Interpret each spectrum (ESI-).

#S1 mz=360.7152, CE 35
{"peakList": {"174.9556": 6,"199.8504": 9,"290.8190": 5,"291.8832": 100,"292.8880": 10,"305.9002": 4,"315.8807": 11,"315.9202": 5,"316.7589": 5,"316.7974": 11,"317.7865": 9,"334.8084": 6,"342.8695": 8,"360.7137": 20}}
Reads as inorganic or metal-containing ion. (p = 0.65).

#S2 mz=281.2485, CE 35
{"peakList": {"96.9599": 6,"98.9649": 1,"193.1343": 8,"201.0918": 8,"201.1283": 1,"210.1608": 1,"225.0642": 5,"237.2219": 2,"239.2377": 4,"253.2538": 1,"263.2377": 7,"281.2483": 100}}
Likely formula C18H34O2 ([M-H]-, ion C18H33O2-).

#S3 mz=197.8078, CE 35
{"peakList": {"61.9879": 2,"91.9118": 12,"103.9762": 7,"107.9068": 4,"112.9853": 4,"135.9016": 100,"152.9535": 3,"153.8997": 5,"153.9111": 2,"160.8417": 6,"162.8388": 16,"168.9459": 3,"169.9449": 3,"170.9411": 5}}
Reads as inorganic or metal-containing ion. (p = 0.80).

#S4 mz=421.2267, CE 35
{"peakList": {"168.0433": 2,"227.1293": [100, "C12H19O4-"],"228.1327": 10,"279.2331": [4, "C18H31O2-"],"281.2486": 3,"291.0909": [44, "C12H19O6S-"],"292.0939": 5,"350.2104": 6,"359.3312": 4,"391.3576": 4,"403.3213": 4,"403.3579": 5}}
Tentative composition C20H37O7S-. (p = 0.53).
Candidates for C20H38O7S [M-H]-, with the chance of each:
Docusate, CCCCC(CC)COC(=O)CC(C(=O)OCC(CC)CCCC)S(=O)(=O)O, p=0.11
not listed, p=0.89

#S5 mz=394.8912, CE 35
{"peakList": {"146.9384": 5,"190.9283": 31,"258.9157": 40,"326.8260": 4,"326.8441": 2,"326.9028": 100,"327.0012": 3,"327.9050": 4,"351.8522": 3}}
Reads as inorganic or metal-containing ion. (p = 0.80).

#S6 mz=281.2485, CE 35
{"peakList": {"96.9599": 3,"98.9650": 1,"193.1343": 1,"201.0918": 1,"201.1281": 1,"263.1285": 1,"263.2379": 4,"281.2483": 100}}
Likely formula C18H34O2 ([M-H]-, ion C18H33O2-).

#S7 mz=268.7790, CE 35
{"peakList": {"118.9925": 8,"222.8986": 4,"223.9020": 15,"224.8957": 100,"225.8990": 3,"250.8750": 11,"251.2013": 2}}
Reads as inorganic or metal-containing ion. (p = 0.65).

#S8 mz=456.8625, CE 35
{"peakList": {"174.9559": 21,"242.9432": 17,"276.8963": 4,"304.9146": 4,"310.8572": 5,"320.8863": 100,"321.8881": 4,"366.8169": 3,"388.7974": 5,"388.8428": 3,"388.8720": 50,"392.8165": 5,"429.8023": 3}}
Reads as inorganic or metal-containing ion. (p = 0.80).

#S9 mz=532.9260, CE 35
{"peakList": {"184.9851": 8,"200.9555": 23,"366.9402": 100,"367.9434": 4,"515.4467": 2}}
Reads as inorganic or metal-containing ion. (p = 0.80).

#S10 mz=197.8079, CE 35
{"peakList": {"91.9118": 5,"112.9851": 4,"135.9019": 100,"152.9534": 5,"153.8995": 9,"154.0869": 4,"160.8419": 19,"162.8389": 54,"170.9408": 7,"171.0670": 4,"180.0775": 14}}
Reads as inorganic or metal-containing ion. (p = 0.80).

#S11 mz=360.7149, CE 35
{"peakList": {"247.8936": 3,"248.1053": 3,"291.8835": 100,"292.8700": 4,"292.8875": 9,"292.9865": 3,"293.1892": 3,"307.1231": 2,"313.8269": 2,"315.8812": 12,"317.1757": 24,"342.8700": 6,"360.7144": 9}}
Reads as inorganic or metal-containing ion. (p = 0.80).

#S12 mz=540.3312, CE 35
{"peakList": {"326.9024": 2,"391.9859": 7,"472.8330": 3,"480.3088": [100, "C23H47NO7P- (C2H4O2 lost)"],"481.3123": 22}}
Tentative composition C25H51NO9P-. (p = 0.87).

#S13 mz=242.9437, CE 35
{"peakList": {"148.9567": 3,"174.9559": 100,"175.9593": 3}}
Reads as inorganic or metal-containing ion. (p = 0.65).

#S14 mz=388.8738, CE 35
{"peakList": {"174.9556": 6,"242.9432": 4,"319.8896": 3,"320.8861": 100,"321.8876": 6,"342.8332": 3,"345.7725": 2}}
Reads as inorganic or metal-containing ion. (p = 0.80).

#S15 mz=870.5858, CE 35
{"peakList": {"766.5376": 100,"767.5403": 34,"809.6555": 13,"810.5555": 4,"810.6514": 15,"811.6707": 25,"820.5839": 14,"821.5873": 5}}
A weak lead: PE 40:4;O, C45H82NO9P, [M+CH3COO]-.

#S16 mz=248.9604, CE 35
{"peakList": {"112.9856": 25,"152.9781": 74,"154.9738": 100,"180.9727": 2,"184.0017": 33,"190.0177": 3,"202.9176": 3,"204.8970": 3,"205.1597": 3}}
Reads as inorganic or metal-containing ion. (p = 0.80).

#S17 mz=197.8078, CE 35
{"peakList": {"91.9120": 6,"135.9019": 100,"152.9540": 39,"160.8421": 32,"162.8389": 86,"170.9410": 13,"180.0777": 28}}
Reads as inorganic or metal-containing ion. (p = 0.80).

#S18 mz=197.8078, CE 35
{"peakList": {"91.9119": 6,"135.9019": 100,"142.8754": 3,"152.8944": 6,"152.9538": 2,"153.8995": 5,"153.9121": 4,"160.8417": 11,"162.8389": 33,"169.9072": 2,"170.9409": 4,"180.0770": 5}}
Reads as inorganic or metal-containing ion. (p = 0.80).

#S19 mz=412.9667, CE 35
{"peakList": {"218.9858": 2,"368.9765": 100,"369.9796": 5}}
Reads as inorganic or metal-containing ion. (p = 0.80).
